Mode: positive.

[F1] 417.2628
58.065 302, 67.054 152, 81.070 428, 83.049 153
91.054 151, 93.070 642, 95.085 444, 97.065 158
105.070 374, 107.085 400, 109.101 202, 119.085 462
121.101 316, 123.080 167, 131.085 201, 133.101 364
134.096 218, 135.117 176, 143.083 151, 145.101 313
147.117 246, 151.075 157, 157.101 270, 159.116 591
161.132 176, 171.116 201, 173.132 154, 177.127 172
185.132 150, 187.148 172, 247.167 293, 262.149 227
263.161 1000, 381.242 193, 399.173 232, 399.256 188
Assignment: C25H37O5+; most likely C25H36O5 as [M+H]+. No structure assigned. tR 4.4 min.
Assigned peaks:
  m/z 381.242 C25H33O3+ (loss of 2 H2O)
  m/z 187.148 C14H19+
  m/z 185.132 C14H17+
  m/z 177.127 C12H17O+
  m/z 173.132 C13H17+
  m/z 171.116 C13H15+
  m/z 161.132 C12H17+
  m/z 159.116 C12H15+
  m/z 157.101 C12H13+
  m/z 151.075 C9H11O2+
  m/z 145.101 C11H13+
  m/z 135.117 C10H15+
  m/z 131.085 C10H11+
  m/z 123.080 C8H11O+
  m/z 119.085 C9H11+
  m/z 109.101 C8H13+
  m/z 107.085 C8H11+
  m/z 105.070 C8H9+
  m/z 97.065 C6H9O+
  m/z 95.085 C7H11+
  m/z 93.070 C7H9+
  m/z 91.054 C7H7+
  m/z 83.049 C5H7O+
  m/z 81.070 C6H9+
  m/z 67.054 C5H7+

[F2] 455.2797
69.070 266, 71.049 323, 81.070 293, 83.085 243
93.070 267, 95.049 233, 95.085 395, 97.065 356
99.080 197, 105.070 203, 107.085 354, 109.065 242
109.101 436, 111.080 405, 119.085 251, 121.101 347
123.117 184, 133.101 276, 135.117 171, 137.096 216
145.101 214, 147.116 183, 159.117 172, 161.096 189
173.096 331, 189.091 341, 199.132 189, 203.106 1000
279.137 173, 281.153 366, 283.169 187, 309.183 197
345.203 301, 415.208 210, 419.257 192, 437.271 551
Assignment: Fragments with one fitting formula: 159.117 C12H15+, 145.101 C11H13+, 137.096 C9H13O+, 135.117 C10H15+, 123.117 C9H15+, 119.085 C9H11+, 111.080 C7H11O+, 109.101 C8H13+, 109.065 C7H9O+, 107.085 C8H11+, 105.070 C8H9+, 99.080 C6H11O+, 97.065 C6H9O+, 95.085 C7H11+, 95.049 C6H7O+, 93.070 C7H9+, 83.085 C6H11+, 81.070 C6H9+, 71.049 C4H7O+, 69.070 C5H9+. Formula: undetermined. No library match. tR 4.5 min.

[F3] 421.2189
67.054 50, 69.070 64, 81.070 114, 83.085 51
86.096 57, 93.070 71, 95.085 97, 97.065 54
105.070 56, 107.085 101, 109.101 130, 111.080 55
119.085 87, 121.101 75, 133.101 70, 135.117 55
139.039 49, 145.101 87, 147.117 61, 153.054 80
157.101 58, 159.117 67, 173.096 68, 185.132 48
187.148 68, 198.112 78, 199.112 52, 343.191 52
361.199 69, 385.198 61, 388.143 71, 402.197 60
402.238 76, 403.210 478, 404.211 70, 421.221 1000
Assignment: Losses from the precursor: H2O to 403.210, 2 H2O to 385.198, C2H4O2 to 361.199. Fragments with one fitting formula: 159.117 C12H15+, 157.101 C12H13+, 153.054 C8H9O3+, 145.101 C11H13+, 139.039 C7H7O3+, 135.117 C10H15+, 119.085 C9H11+, 111.080 C7H11O+, 109.101 C8H13+, 107.085 C8H11+, 105.070 C8H9+, 97.065 C6H9O+, 95.085 C7H11+, 93.070 C7H9+, 86.096 C5H12N+, 83.085 C6H11+, 81.070 C6H9+, 69.070 C5H9+, 67.054 C5H7+. Formula: undetermined. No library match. tR 4.4 min.

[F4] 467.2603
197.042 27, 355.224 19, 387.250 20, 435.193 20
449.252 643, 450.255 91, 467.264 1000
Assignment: Ranked ion formulas (unconfirmed): C23H40NaO8+ (score 0.74, explains 65%). The first would be C23H40O8 as [M+Na]+. If C23H40NaO8+: assigned ions: 449.252 C23H38NaO7+, 197.042 C7H10NaO5+. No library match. tR 4.4 min.

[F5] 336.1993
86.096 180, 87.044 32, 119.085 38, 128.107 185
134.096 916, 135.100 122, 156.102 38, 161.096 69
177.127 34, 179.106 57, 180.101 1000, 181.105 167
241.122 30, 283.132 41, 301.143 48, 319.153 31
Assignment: C18H27N2O4+; most likely C18H26N2O4 as [M+H]+. No structure assigned. What was isolated is the M+1 isotope of that ion. tR 4.4 min.

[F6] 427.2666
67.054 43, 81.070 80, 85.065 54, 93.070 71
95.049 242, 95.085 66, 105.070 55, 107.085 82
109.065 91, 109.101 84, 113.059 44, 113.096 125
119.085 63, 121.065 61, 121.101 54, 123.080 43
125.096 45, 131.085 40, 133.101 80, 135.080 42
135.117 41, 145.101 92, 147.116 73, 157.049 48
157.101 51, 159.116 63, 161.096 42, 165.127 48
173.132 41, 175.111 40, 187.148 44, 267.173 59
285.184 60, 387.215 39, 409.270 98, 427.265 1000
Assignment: Fragments with one fitting formula: 173.132 C13H17+, 165.127 C11H17O+, 159.116 C12H15+, 157.101 C12H13+, 157.049 C7H9O4+, 145.101 C11H13+, 135.117 C10H15+, 135.080 C9H11O+, 131.085 C10H11+, 125.096 C8H13O+, 123.080 C8H11O+, 121.065 C8H9O+, 119.085 C9H11+, 113.096 C7H13O+, 113.059 C6H9O2+, 109.101 C8H13+, 109.065 C7H9O+, 107.085 C8H11+, 105.070 C8H9+, 95.085 C7H11+, 95.049 C6H7O+, 93.070 C7H9+, 85.065 C5H9O+, 81.070 C6H9+, 67.054 C5H7+. Formula: undetermined. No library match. tR 4.4 min.

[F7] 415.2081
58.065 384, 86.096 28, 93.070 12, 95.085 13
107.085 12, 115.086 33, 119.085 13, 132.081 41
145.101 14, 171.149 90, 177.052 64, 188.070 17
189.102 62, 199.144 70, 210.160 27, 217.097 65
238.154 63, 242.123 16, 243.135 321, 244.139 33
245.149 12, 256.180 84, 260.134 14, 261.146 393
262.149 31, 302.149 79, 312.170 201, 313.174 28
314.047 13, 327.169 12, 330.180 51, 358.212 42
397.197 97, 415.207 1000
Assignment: C22H32NaO6+; most likely C22H32O6 as [M+Na]+. No structure assigned. This scan alone may not settle the call. tR 4.4 min.
Assigned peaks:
  m/z 415.207 C22H32NaO6+ (precursor)
  m/z 397.197 C22H30NaO5+ (loss of H2O)
  m/z 358.212 C20H31NaO4+•
  m/z 330.180 C18H27NaO4+•
  m/z 312.170 C18H25NaO3+•
  m/z 302.149 C16H23NaO4+•
  m/z 261.146 C14H22NaO3+
  m/z 243.135 C14H20NaO2+
  m/z 177.052 C8H10NaO3+

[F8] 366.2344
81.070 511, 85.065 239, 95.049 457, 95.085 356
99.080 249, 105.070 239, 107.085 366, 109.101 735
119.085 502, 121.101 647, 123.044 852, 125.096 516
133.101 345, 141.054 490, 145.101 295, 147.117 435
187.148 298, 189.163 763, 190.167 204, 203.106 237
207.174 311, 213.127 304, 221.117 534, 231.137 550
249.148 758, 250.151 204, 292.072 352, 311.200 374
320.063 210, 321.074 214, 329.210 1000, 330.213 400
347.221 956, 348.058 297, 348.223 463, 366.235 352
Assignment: C21H33O5+; most likely C21H32O5 as [M+H]+. No structure assigned. What was isolated is the M+1 isotope of that ion. tR 4.4 min.

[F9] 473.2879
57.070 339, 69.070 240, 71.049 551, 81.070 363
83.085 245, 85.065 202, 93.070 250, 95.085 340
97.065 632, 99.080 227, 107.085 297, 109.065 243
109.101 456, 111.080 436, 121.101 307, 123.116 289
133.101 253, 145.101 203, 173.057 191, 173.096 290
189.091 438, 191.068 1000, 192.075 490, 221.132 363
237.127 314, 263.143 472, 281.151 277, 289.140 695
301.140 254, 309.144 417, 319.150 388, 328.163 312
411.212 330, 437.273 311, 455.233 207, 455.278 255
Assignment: Tentative composition C28H41O6+. tR 4.4 min.
Assigned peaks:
  m/z 455.278 C28H39O5+ (loss of H2O)
  m/z 237.127 C17H17O+
  m/z 221.132 C17H17+
  m/z 189.091 C12H13O2+
  m/z 173.096 C12H13O+
  m/z 145.101 C11H13+
  m/z 123.116 C9H15+
  m/z 111.080 C7H11O+
  m/z 109.101 C8H13+
  m/z 109.065 C7H9O+
  m/z 107.085 C8H11+
  m/z 99.080 C6H11O+
  m/z 97.065 C6H9O+
  m/z 95.085 C7H11+
  m/z 93.070 C7H9+
  m/z 85.065 C5H9O+
  m/z 83.085 C6H11+
  m/z 81.070 C6H9+
  m/z 71.049 C4H7O+
  m/z 69.070 C5H9+
  m/z 57.070 C4H9+

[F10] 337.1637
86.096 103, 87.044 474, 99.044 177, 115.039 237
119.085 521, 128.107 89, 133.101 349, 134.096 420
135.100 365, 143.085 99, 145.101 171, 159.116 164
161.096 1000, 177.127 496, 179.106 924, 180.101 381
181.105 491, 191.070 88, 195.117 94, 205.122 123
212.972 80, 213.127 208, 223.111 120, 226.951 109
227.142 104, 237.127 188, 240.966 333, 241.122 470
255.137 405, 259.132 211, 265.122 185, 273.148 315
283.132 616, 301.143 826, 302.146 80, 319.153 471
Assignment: Losses from the precursor: H2O to 319.153, 2 H2O to 301.143, 3 H2O to 283.132, CH2O2 + H2O to 273.148. Fragments with one fitting formula: 159.116 C12H15+, 145.101 C11H13+, 143.085 C11H11+, 134.096 C9H12N+, 128.107 C7H14NO+, 119.085 C9H11+, 115.039 C5H7O3+, 99.044 C5H7O2+, 87.044 C4H7O2+, 86.096 C5H12N+. Formula: undetermined. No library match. tR 4.4 min.

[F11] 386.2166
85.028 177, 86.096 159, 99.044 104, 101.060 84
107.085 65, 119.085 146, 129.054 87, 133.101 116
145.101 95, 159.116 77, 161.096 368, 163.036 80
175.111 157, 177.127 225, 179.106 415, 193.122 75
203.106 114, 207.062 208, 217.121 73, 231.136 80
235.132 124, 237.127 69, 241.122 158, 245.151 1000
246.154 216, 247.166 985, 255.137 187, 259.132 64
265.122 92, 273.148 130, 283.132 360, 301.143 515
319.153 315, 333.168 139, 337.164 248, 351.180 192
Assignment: C19H32NO7+; most likely C19H28O7 as [M+NH4]+. No structure assigned. This scan alone may not settle the call. tR 4.5 min.
Assigned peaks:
  m/z 351.180 C19H27O6+ (loss of H2O + NH3)
  m/z 337.164 C18H25O6+ (loss of CH7NO)
  m/z 333.168 C19H25O5+ (loss of 2 H2O + NH3)
  m/z 319.153 C18H23O5+ (loss of CH9NO2)
  m/z 301.143 C18H21O4+ (loss of CH11NO3)
  m/z 283.132 C18H19O3+
  m/z 273.148 C17H21O3+
  m/z 259.132 C16H19O3+
  m/z 255.137 C17H19O2+
  m/z 241.122 C16H17O2+
  m/z 237.127 C17H17O+
  m/z 235.132 C14H19O3+
  m/z 203.106 C13H15O2+
  m/z 193.122 C12H17O2+
  m/z 179.106 C11H15O2+
  m/z 177.127 C12H17O+
  m/z 175.111 C12H15O+
  m/z 161.096 C11H13O+
  m/z 159.116 C12H15+
  m/z 145.101 C11H13+
  m/z 129.054 C6H9O3+
  m/z 119.085 C9H11+
  m/z 107.085 C8H11+
  m/z 101.060 C5H9O2+
  m/z 99.044 C5H7O2+
  m/z 85.028 C4H5O2+

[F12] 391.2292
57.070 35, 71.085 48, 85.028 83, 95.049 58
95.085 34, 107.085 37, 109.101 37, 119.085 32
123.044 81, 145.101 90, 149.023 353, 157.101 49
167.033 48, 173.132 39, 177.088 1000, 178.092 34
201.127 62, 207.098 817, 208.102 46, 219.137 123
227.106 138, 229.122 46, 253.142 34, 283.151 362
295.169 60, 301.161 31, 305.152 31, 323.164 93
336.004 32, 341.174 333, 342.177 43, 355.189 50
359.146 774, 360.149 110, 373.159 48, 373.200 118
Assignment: Likely Hexa(methoxymethyl)melamine, COCN(COC)c1nc(N(COC)COC)nc(N(COC)COC)n1 or a close isomer (C15H30N6O6, [M+H]+). tR 4.4 min.
Assigned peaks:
  m/z 207.098 C8H11N6O+
  m/z 177.088 C7H9N6+
  m/z 167.033 C8H7O4+
  m/z 149.023 C8H5O3+
  m/z 145.101 C11H13+
  m/z 123.044 C7H7O2+
  m/z 95.049 C6H7O+
  m/z 85.028 C4H5O2+
  m/z 71.085 C5H11+
Structure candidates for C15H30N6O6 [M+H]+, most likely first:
  Hexa(methoxymethyl)melamine, COCN(COC)c1nc(N(COC)COC)nc(N(COC)COC)n1 (0.43)
  none of these (0.57)

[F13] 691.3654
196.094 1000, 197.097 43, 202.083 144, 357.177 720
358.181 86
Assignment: Tentative composition C36H52N4NaO8+. tR 4.4 min.
Assigned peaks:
  m/z 357.177 C18H26N2NaO4+
  m/z 202.083 C10H13NNaO2+
  m/z 196.094 C8H15NNaO3+

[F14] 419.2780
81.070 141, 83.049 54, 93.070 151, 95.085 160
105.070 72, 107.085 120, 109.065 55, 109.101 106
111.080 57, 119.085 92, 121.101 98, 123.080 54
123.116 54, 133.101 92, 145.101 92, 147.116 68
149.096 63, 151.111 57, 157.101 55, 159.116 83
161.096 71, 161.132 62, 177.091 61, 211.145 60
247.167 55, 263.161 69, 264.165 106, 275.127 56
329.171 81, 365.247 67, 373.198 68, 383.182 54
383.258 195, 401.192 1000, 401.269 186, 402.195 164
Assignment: C25H39O5+; most likely C25H38O5 as [M+H]+. No structure assigned. tR 4.4 min.

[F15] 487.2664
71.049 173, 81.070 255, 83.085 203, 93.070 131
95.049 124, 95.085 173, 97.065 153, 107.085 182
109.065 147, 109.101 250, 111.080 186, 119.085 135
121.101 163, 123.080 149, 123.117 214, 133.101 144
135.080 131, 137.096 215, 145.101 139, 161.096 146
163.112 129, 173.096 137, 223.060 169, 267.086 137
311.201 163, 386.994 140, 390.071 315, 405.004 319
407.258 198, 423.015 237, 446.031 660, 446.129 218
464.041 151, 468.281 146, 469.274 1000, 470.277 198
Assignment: Tentative composition C28H39O7+. This scan alone may not settle the call. tR 4.4 min.
Assigned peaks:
  m/z 407.258 C27H35O3+ (loss of CH4O4)
  m/z 311.201 C21H27O2+
  m/z 267.086 C13H15O6+
  m/z 223.060 C11H11O5+
  m/z 173.096 C12H13O+
  m/z 163.112 C11H15O+
  m/z 161.096 C11H13O+
  m/z 145.101 C11H13+
  m/z 137.096 C9H13O+
  m/z 135.080 C9H11O+
  m/z 123.117 C9H15+
  m/z 123.080 C8H11O+
  m/z 119.085 C9H11+
  m/z 111.080 C7H11O+
  m/z 109.101 C8H13+
  m/z 109.065 C7H9O+
  m/z 107.085 C8H11+
  m/z 97.065 C6H9O+
  m/z 95.085 C7H11+
  m/z 95.049 C6H7O+
  m/z 93.070 C7H9+
  m/z 83.085 C6H11+
  m/z 81.070 C6H9+
  m/z 71.049 C4H7O+

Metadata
Species: Alternaria
Mass spectrometer: Q Exactive
Extract: ethyl acetate
Time: 3 weeks
Method: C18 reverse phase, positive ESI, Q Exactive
Material: fungal culture extract
Data set: Chemical and Genetic Fungal Diversity
Tags: LCMS, ALTERNARIA
